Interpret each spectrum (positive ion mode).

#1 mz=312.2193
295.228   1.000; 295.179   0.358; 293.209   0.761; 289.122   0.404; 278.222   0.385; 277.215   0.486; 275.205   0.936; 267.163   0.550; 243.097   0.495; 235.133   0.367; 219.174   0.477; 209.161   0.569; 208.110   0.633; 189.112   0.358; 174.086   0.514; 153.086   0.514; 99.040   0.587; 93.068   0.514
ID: Ion formula probably C14H34NO4S+. Another ion of the same compound would help confirm this. Some main peaks are unassigned, so the spectrum may be mixed. Retention 285 s.

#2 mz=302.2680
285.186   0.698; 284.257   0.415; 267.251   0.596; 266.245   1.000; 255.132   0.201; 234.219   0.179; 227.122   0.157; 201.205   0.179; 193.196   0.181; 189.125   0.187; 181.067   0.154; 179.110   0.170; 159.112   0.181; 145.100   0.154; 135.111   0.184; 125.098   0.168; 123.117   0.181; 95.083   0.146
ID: Ion formula probably C17H36NO3+. Some main peaks are unassigned, so the spectrum may be mixed. Retention 286 s.

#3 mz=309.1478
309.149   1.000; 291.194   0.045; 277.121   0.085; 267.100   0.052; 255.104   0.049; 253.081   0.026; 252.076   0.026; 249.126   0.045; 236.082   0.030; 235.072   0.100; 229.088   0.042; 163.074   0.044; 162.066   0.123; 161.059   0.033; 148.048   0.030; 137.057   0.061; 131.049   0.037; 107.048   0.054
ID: Ion formula probably C20H21O3+. This scan alone may not settle the call. Retention 287 s.

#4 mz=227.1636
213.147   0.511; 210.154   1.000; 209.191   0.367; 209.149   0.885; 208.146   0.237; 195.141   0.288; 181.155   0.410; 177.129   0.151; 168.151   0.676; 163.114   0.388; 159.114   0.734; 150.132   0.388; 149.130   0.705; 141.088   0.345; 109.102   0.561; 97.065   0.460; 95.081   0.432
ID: Ion formula C13H23O3+; adduct and structure open. Some main peaks are unassigned, so the spectrum may be mixed. Retention 289 s.

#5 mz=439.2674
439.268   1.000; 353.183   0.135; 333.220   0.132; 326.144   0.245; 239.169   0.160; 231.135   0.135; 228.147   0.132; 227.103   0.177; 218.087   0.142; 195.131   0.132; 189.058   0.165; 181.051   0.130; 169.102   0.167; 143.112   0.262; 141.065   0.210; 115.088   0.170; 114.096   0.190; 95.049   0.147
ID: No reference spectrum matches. Formula: undetermined. Low-mass fragments fit 169.102 C13H13+. Retention 290 s.

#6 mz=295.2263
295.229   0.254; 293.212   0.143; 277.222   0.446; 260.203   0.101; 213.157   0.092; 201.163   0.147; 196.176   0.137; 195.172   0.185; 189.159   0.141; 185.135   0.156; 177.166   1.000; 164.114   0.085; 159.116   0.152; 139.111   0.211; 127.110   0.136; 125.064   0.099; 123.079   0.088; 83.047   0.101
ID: Ion formula probably C18H31O3+. Some main peaks are unassigned, so the spectrum may be mixed. Retention 291 s.

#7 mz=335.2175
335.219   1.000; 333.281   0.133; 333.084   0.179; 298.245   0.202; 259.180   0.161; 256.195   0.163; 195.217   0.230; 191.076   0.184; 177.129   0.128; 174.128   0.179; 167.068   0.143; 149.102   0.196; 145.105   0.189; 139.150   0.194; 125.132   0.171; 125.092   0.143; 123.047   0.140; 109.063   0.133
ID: Ion formula probably C18H32NaO4+. This scan alone may not settle the call. Some main peaks are unassigned, so the spectrum may be mixed. Retention 291 s.

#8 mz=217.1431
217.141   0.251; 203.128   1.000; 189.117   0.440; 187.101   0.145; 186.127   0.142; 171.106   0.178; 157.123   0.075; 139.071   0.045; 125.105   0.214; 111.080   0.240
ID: Likely formula C11H20O4 ([M+H]+, ion C11H21O4+). This scan alone may not settle the call. Retention 292 s.
Structure candidates for C11H20O4 [M+H]+, most likely first: 0.37 Dimethyl azelate, COC(=O)CCCCCCCC(=O)OC; 0.05 Undecanedioic acid, O=C(O)CCCCCCCCCC(=O)O; 0.04 10-Methoxy-10-oxodecanoic acid, COC(=O)CCCCCCCCC(=O)O; 0.54 none of these
Assigned peaks: 111.080 = C7H11O+ (loss of C4H10O3); 157.123 = C9H17O2+ (loss of C2H4O2); 203.128 = C10H19O4+ (loss of CH2); 217.141 = C11H21O4+ (precursor)

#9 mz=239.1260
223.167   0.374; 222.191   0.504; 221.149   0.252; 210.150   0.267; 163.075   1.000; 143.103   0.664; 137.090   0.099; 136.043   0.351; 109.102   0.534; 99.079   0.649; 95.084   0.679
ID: Ion formula probably C11H20NaO4+. This scan alone may not settle the call. Retention 294 s.

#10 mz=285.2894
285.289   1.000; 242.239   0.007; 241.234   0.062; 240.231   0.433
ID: Likely N-[3-(Dimethylamino)propyl]dodecanamide, CCCCCCCCCCCC(=O)NCCCN(C)C or a close isomer (C17H36N2O, [M+H]+). Class: Fatty Acyls. Retention 294 s.
Structure candidates for C17H36N2O [M+H]+, most likely first: 0.90 N-[3-(Dimethylamino)propyl]dodecanamide, CCCCCCCCCCCC(=O)NCCCN(C)C; 0.10 none of these
Assigned peaks: 240.231 = C15H30NO+ (loss of C2H7N); 285.289 = C17H37N2O+ (precursor)

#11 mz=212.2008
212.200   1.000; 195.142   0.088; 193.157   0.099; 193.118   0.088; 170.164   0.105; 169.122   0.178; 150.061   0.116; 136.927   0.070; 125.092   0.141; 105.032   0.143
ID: Ion formula probably C13H26NO+. Retention 295 s.

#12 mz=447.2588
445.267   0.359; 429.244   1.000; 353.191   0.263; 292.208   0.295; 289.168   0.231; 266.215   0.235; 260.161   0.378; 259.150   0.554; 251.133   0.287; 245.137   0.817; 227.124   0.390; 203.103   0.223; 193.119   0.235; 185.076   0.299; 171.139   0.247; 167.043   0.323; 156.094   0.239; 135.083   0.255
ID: Ion formula probably C22H39O9+. This spectrum alone may not be enough to confirm it. Some main peaks are unassigned, so the spectrum may be mixed. Retention 295 s.

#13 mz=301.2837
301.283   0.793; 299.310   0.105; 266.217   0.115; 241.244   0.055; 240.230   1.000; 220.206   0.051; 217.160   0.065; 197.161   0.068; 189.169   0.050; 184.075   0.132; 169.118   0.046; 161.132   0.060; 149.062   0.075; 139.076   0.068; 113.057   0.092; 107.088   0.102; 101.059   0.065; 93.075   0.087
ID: Ion formula probably C17H37N2O2+. Retention 296 s.
Structure candidates for C17H36N2O2 [M+H]+, most likely first: 0.46 lauramidopropyl dimethylamine oxide, CCCCCCCCCCCC(=O)NCCC[N+](C)(C)[O-]; 0.54 none of these
Assigned peaks: 101.059 = C5H9O2+; 139.076 = C8H11O2+ (loss of C9H26N2); 161.132 = C12H17+ (loss of C5H20N2O2); 220.206 = C15H26N+ (loss of C2H11NO2); 240.230 = C15H30NO+ (loss of C2H7NO); 301.283 = C17H37N2O2+ (precursor)

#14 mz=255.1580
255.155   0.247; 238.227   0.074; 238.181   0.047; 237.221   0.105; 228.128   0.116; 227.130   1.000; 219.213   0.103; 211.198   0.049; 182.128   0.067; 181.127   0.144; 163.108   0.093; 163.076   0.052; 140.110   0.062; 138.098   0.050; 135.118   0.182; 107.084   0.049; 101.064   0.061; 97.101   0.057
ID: Ion formula probably C12H24NaO4+. This scan alone may not settle the call. Some main peaks are unassigned, so the spectrum may be mixed. Retention 296 s.

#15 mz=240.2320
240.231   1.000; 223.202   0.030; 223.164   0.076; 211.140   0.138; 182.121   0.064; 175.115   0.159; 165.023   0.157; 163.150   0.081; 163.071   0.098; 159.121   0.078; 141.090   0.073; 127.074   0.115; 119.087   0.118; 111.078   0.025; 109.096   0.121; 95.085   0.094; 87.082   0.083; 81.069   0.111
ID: Ion formula probably C15H30NO+. This scan alone may not settle the call. Retention 296 s.

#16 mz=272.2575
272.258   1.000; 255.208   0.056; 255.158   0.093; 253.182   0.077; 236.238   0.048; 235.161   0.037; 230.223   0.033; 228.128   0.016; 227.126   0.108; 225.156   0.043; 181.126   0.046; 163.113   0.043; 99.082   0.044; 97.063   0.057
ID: Likely formula C16H33NO2 ([M+H]+, ion C16H34NO2+). Retention 297 s.

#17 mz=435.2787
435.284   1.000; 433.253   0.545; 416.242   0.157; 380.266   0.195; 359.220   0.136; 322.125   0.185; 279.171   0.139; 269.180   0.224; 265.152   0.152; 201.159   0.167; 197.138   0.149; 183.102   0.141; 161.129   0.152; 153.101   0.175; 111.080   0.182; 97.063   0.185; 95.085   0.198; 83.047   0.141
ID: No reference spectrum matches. Formula: undetermined. Low-mass fragments fit 95.085 C7H11+. Retention 299 s.

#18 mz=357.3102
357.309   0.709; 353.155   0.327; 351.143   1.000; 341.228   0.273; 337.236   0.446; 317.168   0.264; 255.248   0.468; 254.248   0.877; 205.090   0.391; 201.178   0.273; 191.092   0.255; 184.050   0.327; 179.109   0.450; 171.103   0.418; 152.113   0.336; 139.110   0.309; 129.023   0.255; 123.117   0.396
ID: Ion formula probably C20H41N2O3+. This scan alone may not settle the call. Some main peaks are unassigned, so the spectrum may be mixed. Retention 300 s.

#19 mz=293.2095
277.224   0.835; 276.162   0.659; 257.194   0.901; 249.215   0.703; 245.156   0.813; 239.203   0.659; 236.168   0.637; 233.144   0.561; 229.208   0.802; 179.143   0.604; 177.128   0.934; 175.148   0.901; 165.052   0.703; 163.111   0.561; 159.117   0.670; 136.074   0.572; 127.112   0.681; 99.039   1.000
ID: Ion formula probably C18H29O3+. This scan alone may not settle the call. Some main peaks are unassigned, so the spectrum may be mixed. Retention 300 s.

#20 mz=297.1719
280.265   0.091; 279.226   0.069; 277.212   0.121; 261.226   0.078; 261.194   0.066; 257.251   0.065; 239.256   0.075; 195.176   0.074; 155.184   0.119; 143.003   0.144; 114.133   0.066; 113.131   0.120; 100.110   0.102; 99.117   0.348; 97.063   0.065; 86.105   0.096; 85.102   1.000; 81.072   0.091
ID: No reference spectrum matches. Formula: undetermined. Low-mass fragments fit 99.117 C7H15+, 85.102 C6H13+. Retention 304 s.

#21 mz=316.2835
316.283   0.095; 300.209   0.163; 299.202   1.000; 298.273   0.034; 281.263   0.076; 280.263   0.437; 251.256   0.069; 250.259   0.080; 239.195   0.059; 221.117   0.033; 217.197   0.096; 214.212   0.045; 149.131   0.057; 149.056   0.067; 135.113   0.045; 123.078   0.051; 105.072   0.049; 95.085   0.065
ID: Ion formula probably C18H38NO3+. Some main peaks are unassigned, so the spectrum may be mixed. Retention 304 s.

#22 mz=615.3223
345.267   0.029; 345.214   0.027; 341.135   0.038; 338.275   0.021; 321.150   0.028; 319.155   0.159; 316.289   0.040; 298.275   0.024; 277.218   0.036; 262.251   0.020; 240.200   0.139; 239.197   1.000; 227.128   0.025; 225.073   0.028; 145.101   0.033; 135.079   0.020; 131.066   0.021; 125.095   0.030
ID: Ion formula probably C26H56NaO10S2+. Retention 305 s.
Structure candidates for C13H28O5S [2M+Na]+, most likely first: 0.08 13-hydroxytridecyl hydrogen sulfate, O=S(=O)(O)OCCCCCCCCCCCCCO; 0.03 CCCCCCCCCCOCCCOS(=O)(=O)O (in silico); 0.89 none of these
Assigned peaks: 239.197 = C13H28NaO2+

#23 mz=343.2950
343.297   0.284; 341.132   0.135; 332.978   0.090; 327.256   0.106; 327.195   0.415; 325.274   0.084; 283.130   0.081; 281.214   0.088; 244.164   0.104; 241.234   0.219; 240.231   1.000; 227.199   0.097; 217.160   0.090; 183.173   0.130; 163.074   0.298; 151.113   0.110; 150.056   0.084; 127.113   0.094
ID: Ion formula probably C19H39N2O3+. Class: Carboxylic acids and derivatives. Retention 305 s.
Assigned peaks: 127.113 = C8H15O+; 151.113 = C10H15O+ (loss of C9H24N2O2); 163.074 = C10H11O2+ (loss of C9H28N2O); 183.173 = C12H23O+ (loss of C7H16N2O2); 227.199 = C14H27O2+ (loss of C5H12N2O); 240.231 = C15H30NO+ (loss of C4H9NO2); 343.297 = C19H39N2O3+ (precursor)

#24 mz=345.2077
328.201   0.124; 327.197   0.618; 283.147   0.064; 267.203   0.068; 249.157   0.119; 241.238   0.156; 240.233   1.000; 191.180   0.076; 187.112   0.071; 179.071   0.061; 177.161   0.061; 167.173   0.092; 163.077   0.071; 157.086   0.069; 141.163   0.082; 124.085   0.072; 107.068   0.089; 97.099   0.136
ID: Ion formula probably C21H29O4+. This scan alone may not settle the call. Some main peaks are unassigned, so the spectrum may be mixed. Retention 306 s.

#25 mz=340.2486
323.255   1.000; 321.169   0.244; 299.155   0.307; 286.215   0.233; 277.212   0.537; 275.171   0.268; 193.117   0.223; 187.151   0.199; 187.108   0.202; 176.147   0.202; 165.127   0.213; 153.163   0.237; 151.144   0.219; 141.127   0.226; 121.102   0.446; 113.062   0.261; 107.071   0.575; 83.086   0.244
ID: Ion formula probably C19H34NO4+. This scan alone may not settle the call. Some main peaks are unassigned, so the spectrum may be mixed. Retention 306 s.

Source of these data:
Sample origin: Homo sapiens
Acquired on: maXis
Study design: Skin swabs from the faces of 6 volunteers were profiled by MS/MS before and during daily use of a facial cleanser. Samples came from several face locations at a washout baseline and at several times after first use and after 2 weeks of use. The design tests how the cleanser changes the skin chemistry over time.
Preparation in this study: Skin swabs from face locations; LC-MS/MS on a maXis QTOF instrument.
Sample: material: facial skin swab; treatment: Colgate facial cleanser; time: day 1, 24 hours after first use
Study: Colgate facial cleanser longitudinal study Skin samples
